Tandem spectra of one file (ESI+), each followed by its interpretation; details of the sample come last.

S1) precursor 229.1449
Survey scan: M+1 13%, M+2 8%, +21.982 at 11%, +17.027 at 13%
very strong [over 70%]: [229.1450 [precursor]; 109.1021 [C8H13+]]
strong [30 to 70%]: [173.1179 [C9H17O3+ (C3H4O lost)]]
medium [10 to 30%]: [187.0976 [C9H15O4+ (C3H6 lost)]; 169.0871 [C9H13O3+ (C3H8O lost)]; 155.1076 [C9H15O2+ (C3H6O2 lost)]; 137.0600; 123.0815 [C8H11O+]; 119.0865 [C9H11+]; 81.0711 [C6H9+]]
Call: Ion C12H21O4+, likely [M+H]+ of C12H20O4; structure open. It comes off at 853 s. CE 25.

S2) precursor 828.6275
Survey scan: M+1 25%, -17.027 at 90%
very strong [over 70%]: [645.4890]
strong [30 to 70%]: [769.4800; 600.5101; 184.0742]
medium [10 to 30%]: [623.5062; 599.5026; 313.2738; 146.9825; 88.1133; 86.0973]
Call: Small ions: 88.1133 C5H14N+, 86.0973 C5H12N+. It comes off at 563 s. CE 25.

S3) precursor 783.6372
very strong [over 70%]: [184.0741 [C5H15NO4P+]]
strong [30 to 70%]: [724.4998; 600.5070; 146.9824]
medium [10 to 30%]: [578.5250; 86.0974 [C5H12N+]]
weak [up to 10%]: [599.5038; 185.0777]
Call: Probably SM 40:3;O2, C45H87N2O6P, as [M+H]+. This scan alone may not settle the call. The spectrum may be mixed. It comes off at 618 s. CE 25.

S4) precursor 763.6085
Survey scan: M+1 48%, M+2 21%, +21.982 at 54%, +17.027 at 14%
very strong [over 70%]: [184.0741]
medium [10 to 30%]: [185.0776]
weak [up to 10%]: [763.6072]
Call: Probably PC 34:0, C42H84NO8P, as [M+H]+. The selected precursor is its M+1 isotope peak. It comes off at 672 s. CE 25.

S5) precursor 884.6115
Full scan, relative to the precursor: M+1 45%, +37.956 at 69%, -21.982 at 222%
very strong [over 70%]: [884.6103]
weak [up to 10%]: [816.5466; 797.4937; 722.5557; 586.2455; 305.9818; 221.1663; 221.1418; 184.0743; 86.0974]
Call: Small ions: 86.0974 C5H12N+. It comes off at 535 s. CE 25.

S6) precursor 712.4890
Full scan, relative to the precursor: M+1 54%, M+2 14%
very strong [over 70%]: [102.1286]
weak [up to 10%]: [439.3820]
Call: Small ions: 102.1286 C6H16N+. It comes off at 455 s. CE 25.

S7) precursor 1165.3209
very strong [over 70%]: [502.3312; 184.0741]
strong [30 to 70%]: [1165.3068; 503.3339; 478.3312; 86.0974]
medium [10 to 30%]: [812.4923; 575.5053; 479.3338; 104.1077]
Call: Small ions: 104.1077 C5H14NO+, 86.0974 C5H12N+. Possible markers: 104.1077 (choline). It comes off at 558 s. CE 25.

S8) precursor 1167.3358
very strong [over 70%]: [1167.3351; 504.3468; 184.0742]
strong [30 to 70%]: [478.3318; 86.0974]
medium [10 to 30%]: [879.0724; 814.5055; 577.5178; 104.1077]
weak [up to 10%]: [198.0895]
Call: Small ions: 104.1077 C5H14NO+, 86.0974 C5H12N+. Possible markers: 104.1077 (choline). It comes off at 612 s. CE 25.

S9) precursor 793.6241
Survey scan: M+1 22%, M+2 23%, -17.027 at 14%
very strong [over 70%]: [184.0742 [C5H15NO4P+]]
medium [10 to 30%]: [734.5761 [C43H79N2O5P+•]; 652.5406; 617.5151]
weak [up to 10%]: [86.0972 [C5H12N+]]
Call: Ion C46H86N2O6P+, likely [M+H]+ of C46H85N2O6P; structure open. It comes off at 604 s. CE 25.

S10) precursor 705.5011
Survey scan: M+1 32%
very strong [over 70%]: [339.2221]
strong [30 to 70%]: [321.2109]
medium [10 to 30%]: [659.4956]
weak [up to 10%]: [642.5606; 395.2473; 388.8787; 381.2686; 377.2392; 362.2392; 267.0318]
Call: Tentative formulas, best first: C40H70N2O6P+, score 0.31. It comes off at 756 s. CE 25.

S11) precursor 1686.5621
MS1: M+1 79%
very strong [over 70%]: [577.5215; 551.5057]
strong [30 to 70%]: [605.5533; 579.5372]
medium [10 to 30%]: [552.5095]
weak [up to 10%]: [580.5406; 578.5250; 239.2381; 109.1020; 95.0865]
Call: Composition C110H205O10+; not identified further. This ion alone may not settle the call. Some main peaks are unassigned, so the spectrum may be mixed. It comes off at 1040 s. CE 25.

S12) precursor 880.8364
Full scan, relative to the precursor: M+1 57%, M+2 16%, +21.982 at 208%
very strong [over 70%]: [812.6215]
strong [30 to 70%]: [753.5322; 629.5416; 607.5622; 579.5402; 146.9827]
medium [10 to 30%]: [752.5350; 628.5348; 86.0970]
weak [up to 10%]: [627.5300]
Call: Ion formula probably C55H110NO6+. Some main peaks are unassigned, so the spectrum may be mixed. It comes off at 677 s. CE 25.

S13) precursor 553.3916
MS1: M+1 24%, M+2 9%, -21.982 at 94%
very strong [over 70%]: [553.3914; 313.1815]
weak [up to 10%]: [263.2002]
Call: Composition C30H58NaO5S+; not identified further. This ion alone may not settle the call. It comes off at 478 s. CE 25.

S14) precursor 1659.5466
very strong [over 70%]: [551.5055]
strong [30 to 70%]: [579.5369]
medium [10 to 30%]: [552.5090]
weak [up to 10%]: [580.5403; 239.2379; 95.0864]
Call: Composition C104H204NO12+; not identified further. This ion alone may not settle the call. Some main peaks are unassigned, so the spectrum may be mixed. It comes off at 1040 s. CE 25.

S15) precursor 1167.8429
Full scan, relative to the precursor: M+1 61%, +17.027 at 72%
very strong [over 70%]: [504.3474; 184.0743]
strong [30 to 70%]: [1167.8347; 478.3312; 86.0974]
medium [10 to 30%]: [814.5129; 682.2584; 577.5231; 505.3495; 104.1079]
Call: Small ions: 104.1079 C5H14NO+, 86.0974 C5H12N+. Possible markers: 104.1079 (choline). It comes off at 612 s. CE 25.

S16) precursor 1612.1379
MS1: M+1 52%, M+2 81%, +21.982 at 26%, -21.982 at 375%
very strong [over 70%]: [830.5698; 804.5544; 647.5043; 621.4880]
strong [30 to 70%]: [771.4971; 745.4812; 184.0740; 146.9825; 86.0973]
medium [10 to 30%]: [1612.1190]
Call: Ion formula probably C92H161N2O16P2+. This ion alone may not settle the call. Some main peaks are unassigned, so the spectrum may be mixed. It comes off at 550 s. CE 25.

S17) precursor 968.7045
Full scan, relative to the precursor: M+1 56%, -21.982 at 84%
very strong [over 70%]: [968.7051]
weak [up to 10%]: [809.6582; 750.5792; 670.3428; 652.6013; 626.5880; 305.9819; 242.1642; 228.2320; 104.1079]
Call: Composition C52H99NNaO13+; not identified further. This ion alone may not settle the call. It comes off at 748 s. CE 25.

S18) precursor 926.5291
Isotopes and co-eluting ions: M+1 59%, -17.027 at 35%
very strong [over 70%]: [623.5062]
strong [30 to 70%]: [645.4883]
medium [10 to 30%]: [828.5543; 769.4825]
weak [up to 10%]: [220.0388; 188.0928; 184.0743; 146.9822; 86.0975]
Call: Precursor loses H3PO4 to 828.5543. Small ions: 86.0975 C5H12N+. It comes off at 522 s. CE 25.

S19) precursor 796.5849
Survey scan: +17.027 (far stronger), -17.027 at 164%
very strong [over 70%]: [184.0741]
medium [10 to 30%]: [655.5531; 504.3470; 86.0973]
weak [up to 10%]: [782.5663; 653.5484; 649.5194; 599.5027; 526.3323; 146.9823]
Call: Likely multiply charged ion. This ion alone may not settle the call. It comes off at 612 s. CE 25.

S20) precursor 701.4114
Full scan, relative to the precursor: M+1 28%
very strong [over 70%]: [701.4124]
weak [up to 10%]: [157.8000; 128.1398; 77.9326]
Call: Ion formula probably C42H63KO4P+. This ion alone may not settle the call. It comes off at 631 s. CE 25.

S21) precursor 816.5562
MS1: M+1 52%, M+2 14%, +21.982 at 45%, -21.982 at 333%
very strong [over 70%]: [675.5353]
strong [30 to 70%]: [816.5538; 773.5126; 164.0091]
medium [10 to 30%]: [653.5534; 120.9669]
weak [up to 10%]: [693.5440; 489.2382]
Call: Composition C45H80NNaO8P+; not identified further. It comes off at 660 s. CE 25.

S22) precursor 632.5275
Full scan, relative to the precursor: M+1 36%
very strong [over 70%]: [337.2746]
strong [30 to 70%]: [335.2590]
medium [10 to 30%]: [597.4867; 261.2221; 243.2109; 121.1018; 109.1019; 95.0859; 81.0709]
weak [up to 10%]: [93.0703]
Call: Composition C39H70NO5+; not identified further. This scan alone may not settle the call. It comes off at 598 s. CE 25.

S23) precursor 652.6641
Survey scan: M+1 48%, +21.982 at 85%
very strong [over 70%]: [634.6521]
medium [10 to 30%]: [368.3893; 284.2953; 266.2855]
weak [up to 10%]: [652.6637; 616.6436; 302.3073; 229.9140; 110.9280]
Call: Probably Cer 42:0;O2, C42H85NO3, as [M+H]+. It comes off at 909 s. CE 25.

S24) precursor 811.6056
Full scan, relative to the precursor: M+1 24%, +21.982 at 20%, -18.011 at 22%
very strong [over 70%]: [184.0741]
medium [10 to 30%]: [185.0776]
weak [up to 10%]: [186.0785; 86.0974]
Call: Probably PC 38:4, C46H84NO8P, as [M+H]+. The selected precursor is its M+1 isotope peak. It comes off at 568 s. CE 25.

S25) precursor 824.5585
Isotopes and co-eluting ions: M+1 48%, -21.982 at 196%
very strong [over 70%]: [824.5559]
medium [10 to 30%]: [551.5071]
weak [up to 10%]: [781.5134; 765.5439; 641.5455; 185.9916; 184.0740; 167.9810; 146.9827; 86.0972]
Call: Small ions: 86.0972 C5H12N+. It comes off at 719 s. CE 25.

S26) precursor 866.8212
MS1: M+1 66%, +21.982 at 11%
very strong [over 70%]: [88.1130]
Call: Ion formula probably C54H108NO6+. It comes off at 1007 s. CE 25.

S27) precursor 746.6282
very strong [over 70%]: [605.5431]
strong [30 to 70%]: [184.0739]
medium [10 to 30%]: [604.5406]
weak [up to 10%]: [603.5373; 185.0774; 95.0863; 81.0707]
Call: Lipid SM 37:1;O2 (C42H85N2O6P, [M+H]+); chains and positions are not fixed. The selected precursor is its M+1 isotope peak. The spectrum may be mixed. It comes off at 645 s. CE 25.

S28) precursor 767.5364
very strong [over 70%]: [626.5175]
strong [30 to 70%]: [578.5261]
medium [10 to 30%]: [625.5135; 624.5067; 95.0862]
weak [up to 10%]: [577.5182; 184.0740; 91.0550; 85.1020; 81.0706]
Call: Precursor loses C2H8NO4P to 626.5175. Small ions: 95.0862 C7H11+, 85.1020 C6H13+, 81.0706 C6H9+. It comes off at 548 s. CE 25.

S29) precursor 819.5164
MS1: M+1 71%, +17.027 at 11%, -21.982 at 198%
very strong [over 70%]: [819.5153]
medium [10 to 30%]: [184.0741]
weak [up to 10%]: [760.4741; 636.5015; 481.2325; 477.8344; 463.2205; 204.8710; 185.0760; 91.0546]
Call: Small ions: 91.0546 C7H7+. Possible markers: 91.0546 (benzyl or tropylium). It comes off at 515 s. CE 25.

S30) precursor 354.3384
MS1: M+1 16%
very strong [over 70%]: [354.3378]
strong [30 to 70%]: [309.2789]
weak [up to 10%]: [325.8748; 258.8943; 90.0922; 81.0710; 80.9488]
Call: Small ions: 90.0922 C4H12NO+, 81.0710 C6H9+. It comes off at 762 s. CE 25.

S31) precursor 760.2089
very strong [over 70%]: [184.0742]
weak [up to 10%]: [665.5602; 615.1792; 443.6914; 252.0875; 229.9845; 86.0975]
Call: Likely multiply charged ion. This ion alone may not settle the call. The spectrum may be mixed. It comes off at 611 s. CE 25.

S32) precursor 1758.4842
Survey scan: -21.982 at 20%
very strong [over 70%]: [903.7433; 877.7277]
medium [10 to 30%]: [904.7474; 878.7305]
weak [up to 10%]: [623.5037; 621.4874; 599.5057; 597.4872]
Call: Ion formula probably C114H197O12+. This ion alone may not settle the call. Some main peaks are unassigned, so the spectrum may be mixed. It comes off at 992 s. CE 25.

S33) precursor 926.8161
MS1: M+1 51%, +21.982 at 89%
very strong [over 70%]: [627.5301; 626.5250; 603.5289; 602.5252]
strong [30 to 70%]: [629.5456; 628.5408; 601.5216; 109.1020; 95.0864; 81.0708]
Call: Ion formula probably C59H106NO6+. The selected precursor is its M+2 isotope peak. It comes off at 996 s. CE 25.

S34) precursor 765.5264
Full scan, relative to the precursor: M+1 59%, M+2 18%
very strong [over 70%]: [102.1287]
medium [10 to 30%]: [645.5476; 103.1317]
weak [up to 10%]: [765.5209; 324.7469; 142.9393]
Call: Ion formula probably C43H75NO8P+. The selected precursor is its M+1 isotope peak. It comes off at 812 s. CE 25.

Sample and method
Organism or sample type: Mus musculus
Acquired on: Thermo Q Exactive Plus Orbitrap
Run details: treatment: high-fat diet; time: 16 weeks; method: positive mode, reversed phase C18; material: liver; genotype: wild type; chromatography: Reversed phase; ACQUITY UPLC CSH C18 (100 x 2.1mm,1.7um)
Title: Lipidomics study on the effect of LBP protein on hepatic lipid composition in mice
